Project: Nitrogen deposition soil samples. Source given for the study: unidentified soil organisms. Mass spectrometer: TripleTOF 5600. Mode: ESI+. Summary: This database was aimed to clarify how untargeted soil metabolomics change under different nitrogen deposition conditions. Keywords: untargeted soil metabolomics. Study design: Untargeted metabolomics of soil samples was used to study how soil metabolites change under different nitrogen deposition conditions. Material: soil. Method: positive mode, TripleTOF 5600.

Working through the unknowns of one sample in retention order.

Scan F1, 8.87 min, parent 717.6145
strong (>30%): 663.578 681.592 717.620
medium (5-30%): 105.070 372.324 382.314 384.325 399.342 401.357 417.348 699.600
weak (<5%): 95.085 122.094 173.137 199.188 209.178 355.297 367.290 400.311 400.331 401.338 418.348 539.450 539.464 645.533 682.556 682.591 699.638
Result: Ion C44H81N2O5+, likely [M+H]+ of C44H80N2O5; structure open. Estimated probability 0.72.
Peaks:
  717.620 C44H81N2O5+ precursor
  699.600 C44H79N2O4+
  681.592 C44H77N2O3+
  663.578 C44H75N2O2+
  417.348 C26H45N2O2+
  384.325 C26H42NO+
  382.314 C26H40NO+
  372.324 C25H42NO+
  105.070 C8H9+

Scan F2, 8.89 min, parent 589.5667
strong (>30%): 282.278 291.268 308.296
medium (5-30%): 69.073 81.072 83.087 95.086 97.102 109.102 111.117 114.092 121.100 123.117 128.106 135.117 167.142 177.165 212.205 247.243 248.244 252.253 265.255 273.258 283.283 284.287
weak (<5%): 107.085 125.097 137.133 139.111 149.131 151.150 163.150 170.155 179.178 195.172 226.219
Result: Tentative composition C38H73N2O2+. Estimated probability 0.71.
Peaks:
  308.296 C20H38NO+
  291.268 C20H35O+
  282.278 C18H36NO+
  273.258 C20H33+
  265.255 C18H33O+
  247.243 C18H31+
  195.172 C13H23O+
  179.178 C13H23+
  177.165 C13H21+
  170.155 C10H20NO+
  167.142 C11H19O+
  149.131 C11H17+
  139.111 C9H15O+
  137.133 C10H17+
  135.117 C10H15+
  128.106 C7H14NO+
  125.097 C8H13O+
  123.117 C9H15+
  121.100 C9H13+
  114.092 C6H12NO+
  111.117 C8H15+
  109.102 C8H13+
  107.085 C8H11+
  97.102 C7H13+
  95.086 C7H11+

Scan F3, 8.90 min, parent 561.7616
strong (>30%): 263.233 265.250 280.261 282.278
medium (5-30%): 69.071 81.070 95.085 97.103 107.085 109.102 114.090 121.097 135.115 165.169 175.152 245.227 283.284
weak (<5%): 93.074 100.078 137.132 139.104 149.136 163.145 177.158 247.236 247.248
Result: Small ions: 109.102 C8H13+, 81.070 C6H9+, 69.071 C5H9+. No confident formula. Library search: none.

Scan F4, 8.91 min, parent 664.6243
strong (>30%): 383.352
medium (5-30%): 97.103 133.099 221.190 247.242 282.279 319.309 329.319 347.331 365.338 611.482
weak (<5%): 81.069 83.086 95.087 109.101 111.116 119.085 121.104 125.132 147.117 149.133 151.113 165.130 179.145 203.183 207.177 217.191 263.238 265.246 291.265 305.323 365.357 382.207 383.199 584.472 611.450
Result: Formula candidates: C42H82NO4+ (71% of fragment height). If C42H82NO4+: fragments: 383.352 C24H47O3+, 365.338 C24H45O2+, 347.331 C24H43O+, 329.319 C24H41+, 282.279 C18H36NO+, 247.242 C18H31+, 221.190 C15H25O+, 149.133 C11H17+, 125.132 C9H17+, 111.116 C8H15+, 109.101 C8H13+, 95.087 C7H11+, 83.086 C6H11+. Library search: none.

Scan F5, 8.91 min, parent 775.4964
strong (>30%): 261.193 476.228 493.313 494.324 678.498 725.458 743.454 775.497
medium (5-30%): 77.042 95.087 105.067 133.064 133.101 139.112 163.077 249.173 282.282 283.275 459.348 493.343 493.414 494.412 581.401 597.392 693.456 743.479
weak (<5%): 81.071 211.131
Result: Small ions: 133.101 C10H13+, 95.087 C7H11+. No confident formula. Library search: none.

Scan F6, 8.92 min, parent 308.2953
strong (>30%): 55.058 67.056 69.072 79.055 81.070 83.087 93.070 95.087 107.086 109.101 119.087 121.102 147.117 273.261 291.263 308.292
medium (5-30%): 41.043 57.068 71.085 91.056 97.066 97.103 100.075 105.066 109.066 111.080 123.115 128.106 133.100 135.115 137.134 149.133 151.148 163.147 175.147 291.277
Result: Ion C20H38NO+, likely [M+H]+ of C20H37NO; structure open. Estimated probability 0.74.
Peaks:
  308.292 C20H38NO+ precursor
  163.147 C12H19+
  151.148 C11H19+
  149.133 C11H17+
  147.117 C11H15+
  133.100 C10H13+
  128.106 C7H14NO+
  121.102 C9H13+
  119.087 C9H11+
  111.080 C7H11O+
  109.101 C8H13+
  109.066 C7H9O+
  107.086 C8H11+
  100.075 C5H10NO+
  97.066 C6H9O+
  95.087 C7H11+
  93.070 C7H9+
  83.087 C6H11+
  81.070 C6H9+
  79.055 C6H7+
  71.085 C5H11+
  57.068 C4H9+

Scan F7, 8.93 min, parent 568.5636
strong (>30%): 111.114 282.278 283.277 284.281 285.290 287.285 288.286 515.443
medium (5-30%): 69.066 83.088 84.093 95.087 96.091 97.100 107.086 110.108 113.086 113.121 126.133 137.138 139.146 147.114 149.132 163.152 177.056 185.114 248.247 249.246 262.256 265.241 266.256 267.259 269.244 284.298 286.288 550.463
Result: Small ions: 107.086 C8H11+, 97.100 C7H13+. No confident formula. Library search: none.

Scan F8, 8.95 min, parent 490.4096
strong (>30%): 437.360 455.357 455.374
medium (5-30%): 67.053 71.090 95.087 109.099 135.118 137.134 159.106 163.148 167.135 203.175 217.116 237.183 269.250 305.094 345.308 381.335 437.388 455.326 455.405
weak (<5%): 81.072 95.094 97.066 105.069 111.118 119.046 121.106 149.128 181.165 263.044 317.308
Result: Ion C27H56NO6+, likely [M+NH4]+ of C27H52O6; structure open. A better scan would help confirm this. Estimated probability 0.89.
Peaks:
  455.374 C27H51O5+
  437.360 C27H49O4+
  381.335 C24H45O3+
  237.183 C15H25O2+
  163.148 C12H19+
  137.134 C10H17+
  135.118 C10H15+
  109.099 C8H13+
  105.069 C8H9+
  95.087 C7H11+
  67.053 C5H7+

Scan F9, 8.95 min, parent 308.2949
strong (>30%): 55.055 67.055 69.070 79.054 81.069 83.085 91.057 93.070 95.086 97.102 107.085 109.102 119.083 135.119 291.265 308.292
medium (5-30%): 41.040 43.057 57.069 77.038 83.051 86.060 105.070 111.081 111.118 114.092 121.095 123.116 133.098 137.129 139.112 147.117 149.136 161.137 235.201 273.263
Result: Ion C20H38NO+, likely [M+H]+ of C20H37NO; structure open. Estimated probability 0.85.
Peaks:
  308.292 C20H38NO+ precursor
  147.117 C11H15+
  139.112 C9H15O+
  123.116 C9H15+
  114.092 C6H12NO+
  111.118 C8H15+
  111.081 C7H11O+
  109.102 C8H13+
  107.085 C8H11+
  105.070 C8H9+
  97.102 C7H13+
  95.086 C7H11+
  93.070 C7H9+
  86.060 C4H8NO+
  83.085 C6H11+
  83.051 C5H7O+
  81.069 C6H9+
  79.054 C6H7+
  77.038 C6H5+
  69.070 C5H9+
  67.055 C5H7+
  57.069 C4H9+
  55.055 C4H7+
  41.040 C3H5+

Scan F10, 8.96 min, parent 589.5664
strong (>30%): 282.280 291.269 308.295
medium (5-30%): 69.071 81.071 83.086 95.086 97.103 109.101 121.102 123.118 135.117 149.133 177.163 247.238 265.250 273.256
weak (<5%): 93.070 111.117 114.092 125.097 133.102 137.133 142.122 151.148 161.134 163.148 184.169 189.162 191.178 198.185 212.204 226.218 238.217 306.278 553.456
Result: Ion C38H73N2O2+, likely [M+H]+ of C38H72N2O2; structure open. Estimated probability 0.71.
Peaks:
  308.295 C20H38NO+
  291.269 C20H35O+
  282.280 C18H36NO+
  265.250 C18H33O+
  247.238 C13H31N2O2+
  191.178 C14H23+
  177.163 C13H21+
  163.148 C12H19+
  151.148 C11H19+
  149.133 C11H17+
  135.117 C10H15+
  123.118 C9H15+
  121.102 C9H13+
  114.092 C6H12NO+
  109.101 C8H13+
  97.103 C7H13+
  95.086 C7H11+
  83.086 C6H11+
  81.071 C6H9+
  69.071 C5H9+

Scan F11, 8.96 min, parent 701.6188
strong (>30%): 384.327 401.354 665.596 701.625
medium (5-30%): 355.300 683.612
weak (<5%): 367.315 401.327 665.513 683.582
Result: Tentatively CCCCCCC(O)CCCCCCCCCCC(=O)NCc1cccc(CNC(=O)CCCCCCCCCCC(O)CCCCCC)c1 or a related isomer (C44H80N2O4, [M+H]+). Estimated probability 0.55.
Peaks:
  701.625 C44H81N2O4+ precursor
  683.612 C44H79N2O3+
  665.596 C44H77N2O2+
  401.354 C26H45N2O+
  384.327 C26H42NO+
  355.300 C25H39O+
Structure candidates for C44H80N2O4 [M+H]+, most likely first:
  CCCCCCC(O)CCCCCCCCCCC(=O)NCc1cccc(CNC(=O)CCCCCCCCCCC(O)CCCCCC)c1: 55%
  CCCCCCC(O)CCCCCCCCCCC(=O)NCc1ccc(CNC(=O)CCCCCCCCCCC(O)CCCCCC)cc1: 5%
  other: 40%

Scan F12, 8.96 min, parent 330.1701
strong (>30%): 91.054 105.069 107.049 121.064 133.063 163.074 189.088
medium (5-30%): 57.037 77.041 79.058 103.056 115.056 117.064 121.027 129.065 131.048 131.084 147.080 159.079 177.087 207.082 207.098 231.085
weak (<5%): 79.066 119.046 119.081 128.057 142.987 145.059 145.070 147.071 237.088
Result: Composition C19H24NO4+; not identified further. Likely class: Benzene and substituted derivatives. Estimated probability 1.00.
Peaks:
  163.074 C10H11O2+
  159.079 C11H11O+
  147.080 C10H11O+
  131.084 C10H11+
  131.048 C9H7O+
  121.064 C8H9O+
  121.027 C7H5O2+
  115.056 C9H7+
  107.049 C7H7O+
  105.069 C8H9+
  103.056 C8H7+
  91.054 C7H7+

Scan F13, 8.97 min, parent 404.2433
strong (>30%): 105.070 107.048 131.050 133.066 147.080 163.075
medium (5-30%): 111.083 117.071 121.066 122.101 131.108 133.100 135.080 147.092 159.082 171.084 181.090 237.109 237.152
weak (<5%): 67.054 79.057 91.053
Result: Ion C23H34NO5+, likely [M+H]+ of C23H33NO5; structure open. Estimated probability 0.85.
Peaks:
  163.075 C10H11O2+
  159.082 C11H11O+
  147.080 C10H11O+
  135.080 C9H11O+
  133.100 C10H13+
  133.066 C9H9O+
  131.050 C9H7O+
  121.066 C8H9O+
  117.071 C9H9+
  107.048 C7H7O+
  105.070 C8H9+

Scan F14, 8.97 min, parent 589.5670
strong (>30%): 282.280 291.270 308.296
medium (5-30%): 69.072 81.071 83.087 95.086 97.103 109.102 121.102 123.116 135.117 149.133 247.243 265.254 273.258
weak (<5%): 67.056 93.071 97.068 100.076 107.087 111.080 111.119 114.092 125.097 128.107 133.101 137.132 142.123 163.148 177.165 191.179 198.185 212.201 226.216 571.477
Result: Ion C38H73N2O2+, likely [M+H]+ of C38H72N2O2; structure open. Estimated probability 0.71.
Peaks:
  308.296 C20H38NO+
  291.270 C20H35O+
  282.280 C18H36NO+
  273.258 C20H33+
  265.254 C18H33O+
  247.243 C18H31+
  163.148 C12H19+
  149.133 C11H17+
  135.117 C10H15+
  123.116 C9H15+
  121.102 C9H13+
  114.092 C6H12NO+
  109.102 C8H13+
  97.103 C7H13+
  95.086 C7H11+
  83.087 C6H11+
  81.071 C6H9+

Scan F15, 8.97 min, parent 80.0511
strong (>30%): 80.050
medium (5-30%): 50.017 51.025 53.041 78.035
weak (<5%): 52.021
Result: Composition C5H6N+; not identified further.

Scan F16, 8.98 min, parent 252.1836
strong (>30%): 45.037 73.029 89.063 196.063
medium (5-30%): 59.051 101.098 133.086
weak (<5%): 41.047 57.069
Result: [M+NH4]+ of C11H22O5; best candidate, uncertain: 2-[2-(2-butoxyethoxy)ethoxy]ethyl formate, CCCCOCCOCCOCCOC=O. Likely class: Carboxylic acids and derivatives. Estimated probability 0.57.
Peaks:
  133.086 C6H13O3+
  101.098 C6H13O+
  73.029 C3H5O2+
  59.051 C3H7O+
Structure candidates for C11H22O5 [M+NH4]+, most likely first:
  2-[2-(2-butoxyethoxy)ethoxy]ethyl formate, CCCCOCCOCCOCCOC=O: 57%
  other: 43%
